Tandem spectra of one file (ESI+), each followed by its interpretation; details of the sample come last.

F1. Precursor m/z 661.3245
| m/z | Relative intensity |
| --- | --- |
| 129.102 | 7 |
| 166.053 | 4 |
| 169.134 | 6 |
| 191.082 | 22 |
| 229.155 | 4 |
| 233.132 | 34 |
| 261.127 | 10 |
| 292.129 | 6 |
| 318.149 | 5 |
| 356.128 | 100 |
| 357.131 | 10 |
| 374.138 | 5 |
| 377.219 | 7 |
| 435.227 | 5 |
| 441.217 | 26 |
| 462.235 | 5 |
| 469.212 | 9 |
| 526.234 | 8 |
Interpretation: By mass alone: 169.134 C9H17N2O+. Elutes at 2.6 min.

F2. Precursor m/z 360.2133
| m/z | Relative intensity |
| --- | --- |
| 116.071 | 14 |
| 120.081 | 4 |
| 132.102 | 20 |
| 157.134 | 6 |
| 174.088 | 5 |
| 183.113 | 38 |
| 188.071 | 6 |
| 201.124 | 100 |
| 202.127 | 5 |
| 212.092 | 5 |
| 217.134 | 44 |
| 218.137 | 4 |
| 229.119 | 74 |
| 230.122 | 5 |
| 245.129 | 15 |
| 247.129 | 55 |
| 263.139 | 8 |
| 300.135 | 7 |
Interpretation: Tentatively Leu-Asp-Ile, CCC(C)C(NC(=O)C(CC(=O)O)NC(=O)C(N)CC(C)C)C(=O)O or a related isomer (C16H29N3O6, [M+H]+). Confidence 0.50. Elutes at 2.6 min.
Peak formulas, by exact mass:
  m/z 263.139 C14H19N2O3+ (C2H11NO3 lost)
  m/z 247.129 C10H19N2O5+
  m/z 245.129 C14H17N2O2+
  m/z 229.119 C10H17N2O4+
  m/z 217.134 C13H17N2O+
  m/z 212.092 C10H14NO4+
  m/z 201.124 C9H17N2O3+
  m/z 188.071 C11H10NO2+
  m/z 183.113 C9H15N2O2+
  m/z 174.088 C6H12N3O3+
  m/z 157.134 C8H17N2O+
  m/z 132.102 C6H14NO2+
  m/z 120.081 C8H10N+
  m/z 116.071 C5H10NO2+

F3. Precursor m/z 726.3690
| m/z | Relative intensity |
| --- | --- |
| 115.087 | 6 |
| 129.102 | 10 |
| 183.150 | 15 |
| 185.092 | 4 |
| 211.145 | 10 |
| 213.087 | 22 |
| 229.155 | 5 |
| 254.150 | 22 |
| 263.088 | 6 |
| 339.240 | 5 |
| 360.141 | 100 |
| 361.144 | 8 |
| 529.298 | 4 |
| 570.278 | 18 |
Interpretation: By mass alone: 115.087 C5H11N2O+. Elutes at 2.6 min.

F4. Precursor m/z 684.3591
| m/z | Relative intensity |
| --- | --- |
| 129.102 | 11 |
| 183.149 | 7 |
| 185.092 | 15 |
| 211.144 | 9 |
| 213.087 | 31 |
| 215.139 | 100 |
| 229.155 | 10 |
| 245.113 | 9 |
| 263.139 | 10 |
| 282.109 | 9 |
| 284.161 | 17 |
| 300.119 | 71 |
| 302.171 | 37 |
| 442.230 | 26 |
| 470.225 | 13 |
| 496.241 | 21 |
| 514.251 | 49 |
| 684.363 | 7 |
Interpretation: Not annotated. Elutes at 2.6 min.

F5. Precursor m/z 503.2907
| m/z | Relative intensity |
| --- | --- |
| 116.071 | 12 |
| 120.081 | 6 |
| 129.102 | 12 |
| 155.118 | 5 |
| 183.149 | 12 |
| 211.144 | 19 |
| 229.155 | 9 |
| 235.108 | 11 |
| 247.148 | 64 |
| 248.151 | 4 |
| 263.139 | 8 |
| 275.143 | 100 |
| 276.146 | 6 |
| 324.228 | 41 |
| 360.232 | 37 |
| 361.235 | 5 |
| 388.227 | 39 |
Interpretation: By mass alone: 120.081 C8H10N+, 116.071 C5H10NO2+. Ranked ion formulas (unconfirmed): C31H39N2O4+ (95% of fragment height). Elutes at 2.9 min.

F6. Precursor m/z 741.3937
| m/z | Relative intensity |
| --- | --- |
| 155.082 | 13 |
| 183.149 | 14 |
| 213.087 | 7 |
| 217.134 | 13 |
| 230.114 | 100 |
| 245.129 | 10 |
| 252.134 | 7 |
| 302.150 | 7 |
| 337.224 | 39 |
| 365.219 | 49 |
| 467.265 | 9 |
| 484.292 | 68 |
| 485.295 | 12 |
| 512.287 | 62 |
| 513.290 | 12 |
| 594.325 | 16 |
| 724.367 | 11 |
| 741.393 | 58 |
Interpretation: Tentatively CCC(C)C(NC(=O)C1CCCN1C(=O)CNC(=O)C1CCCN1C(=O)C(N)Cc1ccccc1)C(=O)N1CCCC1C(=O)NC(CC(N)=O)C(=O)O or a related isomer (C36H52N8O9, [M+H]+). Confidence 0.55. Elutes at 2.9 min.
Ranked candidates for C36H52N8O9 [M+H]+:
  55% CCC(C)C(NC(=O)C1CCCN1C(=O)CNC(=O)C1CCCN1C(=O)C(N)Cc1ccccc1)C(=O)N1CCCC1C(=O)NC(CC(N)=O)C(=O)O
  3% CC(C)CC(NC(=O)C1CCCN1C(=O)CNC(=O)C1CCCN1C(=O)C(N)Cc1ccccc1)C(=O)N1CCCC1C(=O)NC(CC(N)=O)C(=O)O (in silico)
  42% other
Peak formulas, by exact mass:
  m/z 741.393 C36H53N8O9+ precursor
  m/z 724.367 C36H50N7O9+ (NH3 lost)
  m/z 594.325 C27H44N7O8+
  m/z 302.150 C16H20N3O3+
  m/z 252.134 C12H18N3O3+
  m/z 245.129 C14H17N2O2+
  m/z 217.134 C13H17N2O+
  m/z 183.149 C10H19N2O+
  m/z 155.082 C7H11N2O2+

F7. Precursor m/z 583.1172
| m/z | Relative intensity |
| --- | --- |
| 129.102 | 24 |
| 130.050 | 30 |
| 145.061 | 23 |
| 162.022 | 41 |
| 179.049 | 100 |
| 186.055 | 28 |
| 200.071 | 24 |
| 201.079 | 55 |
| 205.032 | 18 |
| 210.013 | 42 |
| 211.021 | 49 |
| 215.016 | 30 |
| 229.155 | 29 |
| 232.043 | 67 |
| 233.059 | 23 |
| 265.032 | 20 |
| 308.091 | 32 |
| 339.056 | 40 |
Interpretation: By mass alone: 145.061 C5H9N2O3+, 130.050 C5H8NO3+. Elutes at 3.0 min.

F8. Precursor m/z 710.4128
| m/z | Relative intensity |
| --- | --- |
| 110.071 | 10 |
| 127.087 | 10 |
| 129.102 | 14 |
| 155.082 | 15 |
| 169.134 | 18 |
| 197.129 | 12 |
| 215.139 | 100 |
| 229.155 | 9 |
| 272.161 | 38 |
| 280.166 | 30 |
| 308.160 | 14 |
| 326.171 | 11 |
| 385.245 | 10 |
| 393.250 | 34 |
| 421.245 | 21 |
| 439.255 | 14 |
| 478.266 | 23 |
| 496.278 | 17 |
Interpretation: Tentatively CC(C)CC(NC(=O)C(NC(=O)C1CCCN1C(=O)C(N)CCC(=O)O)C(C)C)C(=O)NCC(=O)N1CCCC1C(=O)NC(C(=O)O)C(C)C or a related isomer (C33H55N7O10, [M+H]+). Confidence 0.63. Elutes at 3.0 min.
Ranked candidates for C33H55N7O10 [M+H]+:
  63% CC(C)CC(NC(=O)C(NC(=O)C1CCCN1C(=O)C(N)CCC(=O)O)C(C)C)C(=O)NCC(=O)N1CCCC1C(=O)NC(C(=O)O)C(C)C
  37% other
Peak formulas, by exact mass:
  m/z 496.278 C23H38N5O7+
  m/z 280.166 C14H22N3O3+
  m/z 229.155 C11H21N2O3+
  m/z 215.139 C10H19N2O3+
  m/z 197.129 C10H17N2O2+
  m/z 169.134 C9H17N2O+
  m/z 155.082 C7H11N2O2+
  m/z 127.087 C6H11N2O+
  m/z 110.071 C5H8N3+

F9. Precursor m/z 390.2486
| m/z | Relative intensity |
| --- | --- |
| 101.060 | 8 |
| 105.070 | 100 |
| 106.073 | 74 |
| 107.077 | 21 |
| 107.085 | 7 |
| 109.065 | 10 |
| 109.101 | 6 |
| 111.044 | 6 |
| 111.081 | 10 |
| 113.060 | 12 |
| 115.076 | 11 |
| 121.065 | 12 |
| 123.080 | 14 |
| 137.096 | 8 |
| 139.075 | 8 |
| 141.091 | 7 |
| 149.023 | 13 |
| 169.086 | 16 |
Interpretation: Ion formula probably C19H36NO7+. This spectrum alone may not be enough to confirm it. Confidence 0.54. Elutes at 5.9 min.
Peak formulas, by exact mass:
  m/z 169.086 C9H13O3+
  m/z 149.023 C8H5O3+
  m/z 141.091 C8H13O2+
  m/z 139.075 C8H11O2+
  m/z 137.096 C9H13O+
  m/z 123.080 C8H11O+
  m/z 121.065 C8H9O+
  m/z 115.076 C6H11O2+
  m/z 113.060 C6H9O2+
  m/z 111.081 C7H11O+
  m/z 111.044 C6H7O2+
  m/z 109.101 C8H13+
  m/z 109.065 C7H9O+
  m/z 107.085 C8H11+
  m/z 105.070 C8H9+
  m/z 101.060 C5H9O2+

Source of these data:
Species: Streptomyces sp.
Acquired on: Q Exactive
Time: 14 days
Material: culture extract
Medium: ISP-2 agar
Extract: methanol
Method: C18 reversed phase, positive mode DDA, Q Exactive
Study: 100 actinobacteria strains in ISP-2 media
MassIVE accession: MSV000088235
